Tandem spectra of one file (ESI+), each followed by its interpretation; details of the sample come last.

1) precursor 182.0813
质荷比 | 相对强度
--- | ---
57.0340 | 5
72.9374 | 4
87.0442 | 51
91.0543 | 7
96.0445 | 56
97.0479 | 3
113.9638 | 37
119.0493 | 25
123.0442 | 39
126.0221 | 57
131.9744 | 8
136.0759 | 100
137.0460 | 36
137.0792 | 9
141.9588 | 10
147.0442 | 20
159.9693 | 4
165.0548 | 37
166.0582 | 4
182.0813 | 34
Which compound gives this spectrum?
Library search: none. No confident formula. Losses from the precursor: NH3 to 165.0548, H2O + NH3 to 147.0442, CH2O2 to 136.0759. Small ions: 137.0460 C5H5N4O+, 136.0759 C8H10NO+, 123.0442 C7H7O2+, 96.0445 C5H6NO+, 91.0543 C7H7+, 87.0442 C4H7O2+. Often a marker: 136.0759 (tyrosine immonium); isomers are possible. Elutes at 0.3 min.

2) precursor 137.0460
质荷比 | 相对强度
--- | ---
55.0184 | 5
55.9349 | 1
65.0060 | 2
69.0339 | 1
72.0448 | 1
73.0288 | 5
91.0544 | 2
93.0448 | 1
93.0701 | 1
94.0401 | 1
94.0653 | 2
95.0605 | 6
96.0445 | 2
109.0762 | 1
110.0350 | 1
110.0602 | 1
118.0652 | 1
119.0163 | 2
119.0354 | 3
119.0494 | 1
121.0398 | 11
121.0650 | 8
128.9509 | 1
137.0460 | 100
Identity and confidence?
The ion is C5H5N4O+. Elutes at 0.3 min.

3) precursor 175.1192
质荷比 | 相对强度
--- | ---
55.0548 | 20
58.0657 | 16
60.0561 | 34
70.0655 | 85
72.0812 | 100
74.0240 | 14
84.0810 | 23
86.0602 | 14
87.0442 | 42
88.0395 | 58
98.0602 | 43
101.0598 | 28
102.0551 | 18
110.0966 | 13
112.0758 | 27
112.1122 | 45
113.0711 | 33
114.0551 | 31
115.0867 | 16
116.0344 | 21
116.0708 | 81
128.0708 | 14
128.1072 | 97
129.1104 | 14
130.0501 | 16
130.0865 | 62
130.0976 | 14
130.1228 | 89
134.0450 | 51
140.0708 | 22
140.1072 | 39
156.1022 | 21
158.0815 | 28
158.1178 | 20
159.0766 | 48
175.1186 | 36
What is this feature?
[M+H]+ of C6H14N4O2; best candidate, uncertain: Arginine, NC(N)=NCCCC(N)C(=O)O. Likely class: Carboxylic acids and derivatives. Elutes at 0.3 min.
Candidates for C6H14N4O2 [M+H]+, with the chance of each: Arginine, NC(N)=NCCCC(N)C(=O)O 0.56; 2-[3-(diaminomethylideneamino)propylamino]acetic acid, NC(N)=NCCCNCC(=O)O 0.05; NCCCCNC(=O)C1(O)NN1 (in silico) 0.03; none of these 0.36

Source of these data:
Species: Mus musculus
Instrument: Q Exactive
Preparation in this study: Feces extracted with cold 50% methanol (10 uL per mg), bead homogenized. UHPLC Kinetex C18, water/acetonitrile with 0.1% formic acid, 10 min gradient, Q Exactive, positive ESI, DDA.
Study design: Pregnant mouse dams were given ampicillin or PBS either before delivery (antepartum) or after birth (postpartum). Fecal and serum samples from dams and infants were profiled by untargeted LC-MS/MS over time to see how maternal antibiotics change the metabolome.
Method: C18 positive mode DDA Q Exactive
Material: feces
Dataset: Maternal Infant Mouse Antibiotics
MassIVE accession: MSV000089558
